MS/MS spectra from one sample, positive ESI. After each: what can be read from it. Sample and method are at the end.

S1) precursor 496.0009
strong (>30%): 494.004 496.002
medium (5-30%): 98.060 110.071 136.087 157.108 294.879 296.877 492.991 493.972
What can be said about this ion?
Low-mass fragments fit 157.108 C6H13N4O+, 136.087 C7H10N3+, 110.071 C5H8N3+, 98.060 C5H8NO+. RT = 395 s

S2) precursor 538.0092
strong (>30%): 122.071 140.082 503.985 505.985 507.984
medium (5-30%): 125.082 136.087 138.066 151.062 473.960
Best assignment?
Neutral losses: CH4O to 505.985. Low-mass fragments fit 140.082 C6H10N3O+, 138.066 C6H8N3O+, 136.087 C7H10N3+, 125.082 C5H9N4+, 122.071 C6H8N3+. RT = 396 s

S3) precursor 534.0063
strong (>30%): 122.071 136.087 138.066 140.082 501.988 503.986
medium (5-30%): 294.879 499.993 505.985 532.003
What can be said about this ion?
Low-mass fragments fit 140.082 C6H10N3O+, 138.066 C6H8N3O+, 136.087 C7H10N3+, 122.071 C6H8N3+. RT = 397 s

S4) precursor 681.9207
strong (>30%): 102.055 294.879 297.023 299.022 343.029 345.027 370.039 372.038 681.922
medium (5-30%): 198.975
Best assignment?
Low-mass fragments fit 102.055 C4H8NO2+. RT = 398 s

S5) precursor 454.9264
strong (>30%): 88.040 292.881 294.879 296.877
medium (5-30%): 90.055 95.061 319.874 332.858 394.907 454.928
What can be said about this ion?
Reads as inorganic or metal-containing ion. Confidence 0.80. RT = 399 s

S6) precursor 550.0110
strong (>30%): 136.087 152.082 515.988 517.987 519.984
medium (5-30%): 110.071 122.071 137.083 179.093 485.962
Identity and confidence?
Neutral losses: CH4O to 517.987. Low-mass fragments fit 152.082 C7H10N3O+, 136.087 C7H10N3+, 122.071 C6H8N3+, 110.071 C5H8N3+. RT = 399 s

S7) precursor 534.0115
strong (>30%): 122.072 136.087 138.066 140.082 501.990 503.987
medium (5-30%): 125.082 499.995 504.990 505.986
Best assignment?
Low-mass fragments fit 140.082 C6H10N3O+. RT = 400 s

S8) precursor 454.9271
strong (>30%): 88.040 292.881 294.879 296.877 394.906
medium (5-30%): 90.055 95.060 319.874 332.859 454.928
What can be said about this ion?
Reads as inorganic or metal-containing ion. Confidence 0.80. RT = 400 s

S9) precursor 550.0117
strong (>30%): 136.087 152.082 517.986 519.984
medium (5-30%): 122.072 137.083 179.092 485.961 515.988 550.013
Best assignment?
Neutral losses: CH4O to 517.986. Low-mass fragments fit 152.082 C7H10N3O+, 136.087 C7H10N3+. RT = 400 s

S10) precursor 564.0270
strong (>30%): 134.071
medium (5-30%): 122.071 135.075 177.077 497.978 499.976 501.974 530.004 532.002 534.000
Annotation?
Neutral losses: CH4O to 532.002. Low-mass fragments fit 122.071 C6H8N3+. RT = 401 s

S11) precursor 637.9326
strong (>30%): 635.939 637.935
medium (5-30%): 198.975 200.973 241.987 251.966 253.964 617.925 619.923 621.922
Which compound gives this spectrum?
Reads as inorganic or metal-containing ion. Confidence 0.80. RT = 401 s

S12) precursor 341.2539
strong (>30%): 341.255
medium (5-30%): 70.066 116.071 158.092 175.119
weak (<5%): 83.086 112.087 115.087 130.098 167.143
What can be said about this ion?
Likely the lipid FA 11:1 amide of arginine (C17H32N4O3, [M+H]+). Confidence 0.70. RT = 401 s.
Annotated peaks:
- 341.255 C17H33N4O3+ precursor
- 175.119 C6H15N4O2+
- 167.143 C11H19O+
- 158.092 C6H12N3O2+
- 130.098 C5H12N3O+
- 116.071 C5H10NO2+
- 115.087 C5H11N2O+
- 112.087 C5H10N3+
- 83.086 C6H11+
- 70.066 C4H8N+

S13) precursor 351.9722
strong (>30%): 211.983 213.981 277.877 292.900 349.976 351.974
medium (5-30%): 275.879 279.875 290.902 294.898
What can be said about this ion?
Reads as inorganic or metal-containing ion. Confidence 0.80. RT = 402 s

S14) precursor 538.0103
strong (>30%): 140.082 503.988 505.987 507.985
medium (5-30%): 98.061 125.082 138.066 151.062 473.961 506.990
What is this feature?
Neutral losses: CH4O to 505.987. Low-mass fragments fit 151.062 C6H7N4O+, 140.082 C6H10N3O+, 98.061 C5H8NO+. RT = 403 s

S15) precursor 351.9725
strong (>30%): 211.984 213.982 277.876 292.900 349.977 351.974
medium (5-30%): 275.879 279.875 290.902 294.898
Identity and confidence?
Reads as inorganic or metal-containing ion. Confidence 0.80. RT = 404 s

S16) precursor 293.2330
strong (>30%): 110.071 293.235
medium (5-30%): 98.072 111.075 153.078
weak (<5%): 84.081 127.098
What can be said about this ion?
Likely formula C16H28N4O ([M+H]+, ion C16H29N4O+). Confidence 0.86. RT = 404 s.
Annotated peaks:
- 293.235 C16H29N4O+ precursor
- 153.078 C6H9N4O+
- 110.071 C5H8N3+
- 98.072 C4H8N3+

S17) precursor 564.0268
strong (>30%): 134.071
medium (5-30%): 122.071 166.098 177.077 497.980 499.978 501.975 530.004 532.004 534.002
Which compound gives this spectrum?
Low-mass fragments fit 134.071 C7H8N3+, 122.071 C6H8N3+. RT = 404 s

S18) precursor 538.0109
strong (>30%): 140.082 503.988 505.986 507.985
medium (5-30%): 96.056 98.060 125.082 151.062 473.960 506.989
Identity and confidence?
Neutral losses: CH4O to 505.986. Low-mass fragments fit 151.062 C6H7N4O+, 140.082 C6H10N3O+, 125.082 C5H9N4+, 98.060 C5H8NO+. RT = 405 s

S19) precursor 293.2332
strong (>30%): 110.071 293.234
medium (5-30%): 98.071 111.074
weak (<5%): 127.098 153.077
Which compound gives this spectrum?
Likely formula C16H28N4O ([M+H]+, ion C16H29N4O+). Confidence 0.86. RT = 405 s.
Annotated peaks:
- 293.234 C16H29N4O+ precursor
- 110.071 C5H8N3+
- 98.071 C4H8N3+

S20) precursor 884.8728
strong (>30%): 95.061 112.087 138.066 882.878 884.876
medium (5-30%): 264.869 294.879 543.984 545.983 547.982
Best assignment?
Low-mass fragments fit 138.066 C6H8N3O+, 95.061 C5H7N2+. RT = 406 s

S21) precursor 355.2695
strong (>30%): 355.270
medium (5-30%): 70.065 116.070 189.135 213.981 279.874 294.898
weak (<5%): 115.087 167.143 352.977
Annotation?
Likely the lipid FA 12:1 amide of arginine (C18H34N4O3, [M+H]+). Confidence 0.70. RT = 407 s.
Annotated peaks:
- 355.270 C18H35N4O3+ precursor
- 189.135 C7H17N4O2+
- 167.143 C11H19O+
- 116.070 C5H10NO2+
- 115.087 C5H11N2O+
- 70.065 C4H8N+

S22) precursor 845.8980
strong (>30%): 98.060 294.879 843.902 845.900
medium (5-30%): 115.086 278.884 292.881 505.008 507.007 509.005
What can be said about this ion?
Low-mass fragments fit 115.086 C5H11N2O+, 98.060 C5H8NO+. RT = 407 s

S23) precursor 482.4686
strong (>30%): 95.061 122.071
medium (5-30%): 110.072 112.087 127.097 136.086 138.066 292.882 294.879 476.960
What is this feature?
Tentative formulas, best first: C29H60N3O2+, score 0.26. Low-mass fragments fit 138.066 C6H8N3O+, 136.086 C7H10N3+, 127.097 C5H11N4+, 122.071 C6H8N3+, 112.087 C5H10N3+, 95.061 C5H7N2+. RT = 407 s

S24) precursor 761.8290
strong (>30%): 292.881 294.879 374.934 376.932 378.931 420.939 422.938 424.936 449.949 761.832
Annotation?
Unassigned. RT = 408 s

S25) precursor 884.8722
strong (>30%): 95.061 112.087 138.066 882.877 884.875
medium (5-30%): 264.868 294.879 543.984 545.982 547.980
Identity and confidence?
Low-mass fragments fit 138.066 C6H8N3O+, 112.087 C5H10N3+, 95.061 C5H7N2+. RT = 409 s

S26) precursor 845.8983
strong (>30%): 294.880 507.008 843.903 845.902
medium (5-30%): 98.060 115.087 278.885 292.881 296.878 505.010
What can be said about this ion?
Low-mass fragments fit 115.087 C5H11N2O+, 98.060 C5H8NO+. RT = 409 s

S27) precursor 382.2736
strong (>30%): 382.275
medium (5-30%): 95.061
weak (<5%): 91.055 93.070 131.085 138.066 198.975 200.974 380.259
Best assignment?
Ion formula probably C25H36NO2+. A better scan would help confirm this. RT = 409 s

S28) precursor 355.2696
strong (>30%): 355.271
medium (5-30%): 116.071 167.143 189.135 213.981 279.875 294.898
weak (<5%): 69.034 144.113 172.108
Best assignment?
A weak lead: FA 12:1 amide of arginine, C18H34N4O3, [M+H]+. Confidence 0.70. RT = 410 s.
Annotated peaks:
- 355.271 C18H35N4O3+ precursor
- 189.135 C7H17N4O2+
- 172.108 C7H14N3O2+
- 167.143 C11H19O+
- 144.113 C6H14N3O+
- 116.071 C5H10NO2+
- 69.034 C4H5O+

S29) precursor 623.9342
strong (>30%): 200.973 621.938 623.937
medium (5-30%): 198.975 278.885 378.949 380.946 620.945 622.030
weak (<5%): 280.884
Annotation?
Reads as inorganic or metal-containing ion. Confidence 0.80. RT = 410 s

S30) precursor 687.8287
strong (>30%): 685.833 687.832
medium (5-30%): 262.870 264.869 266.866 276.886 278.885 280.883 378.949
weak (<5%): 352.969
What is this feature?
Reads as inorganic or metal-containing ion. Confidence 0.80. RT = 411 s

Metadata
Species: Verongula (sponge)
Setting: Florida Keys
Material: frozen sponge tissue
Method: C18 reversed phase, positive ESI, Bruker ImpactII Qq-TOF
Extract: dichloromethane-methanol (1:1)
Study: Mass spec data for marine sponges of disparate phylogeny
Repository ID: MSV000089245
